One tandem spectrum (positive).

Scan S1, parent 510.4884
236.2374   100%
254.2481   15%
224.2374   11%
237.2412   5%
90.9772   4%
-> Probably Cer 32:1;O2, C32H63NO3, as [M+H]+. (p = 0.72). RT = 53.0 min.
Assigned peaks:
- 254.2481: C16H32NO+
- 236.2374: C16H30N+
- 224.2374: C15H30N+

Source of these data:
Source: Bathymodiolus puteoserpentis
Mass spectrometer: Q Exactive
Preparation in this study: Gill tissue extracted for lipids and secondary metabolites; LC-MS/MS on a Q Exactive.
Material: gill tissue
Project: Bathymodiolus comp
Accession: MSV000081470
